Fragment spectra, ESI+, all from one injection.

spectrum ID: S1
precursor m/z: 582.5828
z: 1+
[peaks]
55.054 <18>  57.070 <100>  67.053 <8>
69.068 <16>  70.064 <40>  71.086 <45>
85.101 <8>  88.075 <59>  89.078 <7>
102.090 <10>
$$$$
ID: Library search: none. Candidate ion formulas, none certain: C37H76NO3+ (score 0.58, explains 76%). If right, neutral C37H75NO3, [M+H]+. Assuming C37H76NO3+: peaks explained: 102.090 C5H12NO+, 88.075 C4H10NO+, 85.101 C6H13+, 71.086 C5H11+, 70.064 C4H8N+, 67.053 C5H7+, 57.070 C4H9+, 55.054 C4H7+. Eluted at 182 s.

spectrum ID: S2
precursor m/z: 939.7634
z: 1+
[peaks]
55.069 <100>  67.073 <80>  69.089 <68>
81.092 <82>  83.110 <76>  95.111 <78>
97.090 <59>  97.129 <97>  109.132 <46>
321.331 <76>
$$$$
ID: Best ion formula, uncertain: C57H104NaO8+. This scan alone may not settle the call. Much of the strong signal is not assigned to this ion. Eluted at 205 s.

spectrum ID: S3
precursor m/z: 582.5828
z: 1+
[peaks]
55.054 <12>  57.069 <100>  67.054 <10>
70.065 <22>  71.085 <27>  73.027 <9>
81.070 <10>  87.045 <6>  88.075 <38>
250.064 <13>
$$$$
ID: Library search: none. Candidate ion formulas, none certain: C37H76NO3+ (score 0.56, explains 84%). If right, neutral C37H75NO3, [M+H]+. Assuming C37H76NO3+: fragments: 88.075 C4H10NO+, 87.045 C4H7O2+, 81.070 C6H9+, 73.027 C3H5O2+, 71.085 C5H11+, 70.065 C4H8N+, 67.054 C5H7+, 57.069 C4H9+, 55.054 C4H7+. Eluted at 210 s.

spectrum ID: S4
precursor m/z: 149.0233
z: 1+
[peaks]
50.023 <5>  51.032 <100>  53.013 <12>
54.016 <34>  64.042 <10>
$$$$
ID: Best ion formula, uncertain: C8H5O3+. This scan alone may not settle the call. Much of the strong signal is not assigned to this ion. Eluted at 183 s.

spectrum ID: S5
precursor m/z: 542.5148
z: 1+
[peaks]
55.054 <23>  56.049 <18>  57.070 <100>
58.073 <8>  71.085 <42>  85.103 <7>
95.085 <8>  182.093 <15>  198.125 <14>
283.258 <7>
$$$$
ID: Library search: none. Candidate ion formulas, none certain: C33H68NO4+ (score 0.44, explains 81%). By mass alone: 95.085 C7H11+, 71.085 C5H11+, 57.070 C4H9+, 56.049 C3H6N+, 55.054 C4H7+. Eluted at 184 s.

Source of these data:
Source: Antarctic bacteria
Mass spectrometer: Agilent QTOF
Study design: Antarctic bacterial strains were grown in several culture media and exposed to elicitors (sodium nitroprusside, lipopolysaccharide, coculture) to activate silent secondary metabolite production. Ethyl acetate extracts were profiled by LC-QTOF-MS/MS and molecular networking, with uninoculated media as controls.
Sample: treatment: lipopolysaccharide (LPS); medium: ISP4
Title: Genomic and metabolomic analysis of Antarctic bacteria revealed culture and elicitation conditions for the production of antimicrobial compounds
Keywords: Metabolome, Antarctic, Bacteria
